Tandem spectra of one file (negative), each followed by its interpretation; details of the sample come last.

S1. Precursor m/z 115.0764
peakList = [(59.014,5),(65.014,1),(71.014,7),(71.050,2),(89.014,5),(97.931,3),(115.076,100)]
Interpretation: Tentatively 4-Methylvaleric acid, CC(C)CCC(=O)O (C6H12O2, [M-H]-). Estimated probability 0.52.
Peaks:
  115.076 C6H11O2- precursor
  71.050 C4H7O- loss of C2H4O
  71.014 C3H3O2- loss of C3H8
  59.014 C2H3O2- loss of C4H8
Candidates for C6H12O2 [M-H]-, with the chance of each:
  4-Methylvaleric acid, CC(C)CCC(=O)O (52%)
  2-ethylbutyric acid, CCC(CC)C(=O)O (17%)
  hexanoate, CCCCCC(=O)O (4%)
  none of these (27%)

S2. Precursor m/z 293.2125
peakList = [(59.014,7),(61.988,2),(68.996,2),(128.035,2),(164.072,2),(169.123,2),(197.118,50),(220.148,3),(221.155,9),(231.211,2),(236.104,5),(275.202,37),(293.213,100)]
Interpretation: A weak lead: FA 18:3;O, C18H30O3, [M-H]-. Estimated probability 0.65.
Peaks:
  293.213 C18H29O3- precursor
  275.202 C18H27O2- loss of H2O
  221.155 C14H21O2- loss of C4H8O
  197.118 C11H17O3- loss of C7H12
  59.014 C2H3O2-

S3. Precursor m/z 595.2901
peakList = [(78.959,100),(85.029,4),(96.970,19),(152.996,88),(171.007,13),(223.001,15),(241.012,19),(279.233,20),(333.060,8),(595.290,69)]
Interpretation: Probably LPI 18:2, C27H49O12P, as [M-H]-. Estimated probability 0.77.
Peaks:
  595.290 C27H48O12P- precursor
  279.233 C18H31O2-
  241.012 C6H10O8P-
  223.001 C6H8O7P-
  171.007 C3H8O6P-
  152.996 C3H6O5P-
  96.970 H2O4P-
  85.029 C4H5O2-
  78.959 O3P-

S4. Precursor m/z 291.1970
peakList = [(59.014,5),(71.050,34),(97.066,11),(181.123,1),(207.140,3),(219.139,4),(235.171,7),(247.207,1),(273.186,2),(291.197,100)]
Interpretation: Probably FA 18:4;O, C18H28O3, as [M-H]-. Estimated probability 0.77.
Peaks:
  291.197 C18H27O3- precursor
  273.186 C18H25O2- loss of H2O
  247.207 C17H27O- loss of CO2
  235.171 C15H23O2- loss of C3H4O
  219.139 C14H19O2- loss of C4H8O
  207.140 C13H19O2- loss of C5H8O
  181.123 C11H17O2- loss of C7H10O
  97.066 C6H9O- loss of C12H18O2
  71.050 C4H7O-
  59.014 C2H3O2-

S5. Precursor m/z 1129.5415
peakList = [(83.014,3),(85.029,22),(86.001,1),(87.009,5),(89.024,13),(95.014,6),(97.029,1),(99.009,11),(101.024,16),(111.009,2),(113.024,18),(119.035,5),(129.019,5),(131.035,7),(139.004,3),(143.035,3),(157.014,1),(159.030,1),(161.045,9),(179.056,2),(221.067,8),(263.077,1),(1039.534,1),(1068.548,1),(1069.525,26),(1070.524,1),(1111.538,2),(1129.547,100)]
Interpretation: Likely Escin, CC=C(C)C(=O)OC1C(OC(C)=O)C2(CO)C(O)CC3(C)C(=CCC4C5(C)CCC(OC6OC(C(=O)O)C(OC7OC(CO)C(O)C(O)C7O)C(O)C6OC6OC(CO)C(O)C(O)C6O)C(C)(CO)C5CCC43C)C2CC1(C)C or a close isomer (C55H86O24, [M-H]-). Estimated probability 0.77.
Peaks:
  1129.547 C55H85O24- precursor
  1069.525 C53H81O22- loss of C2H4O2
  221.067 C8H13O7-
  179.056 C6H11O6-
  161.045 C6H9O5-
  159.030 C6H7O5-
  157.014 C6H5O5-
  143.035 C6H7O4-
  131.035 C5H7O4-
  129.019 C5H5O4-
  119.035 C4H7O4-
  113.024 C5H5O3-
  111.009 C5H3O3-
  101.024 C4H5O3-
  99.009 C4H3O3-
  97.029 C5H5O2-
  95.014 C5H3O2-
  89.024 C3H5O3-
  87.009 C3H3O3-
  85.029 C4H5O2-
  83.014 C4H3O2-

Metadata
Acquired on: Q Exactive Orbitrap
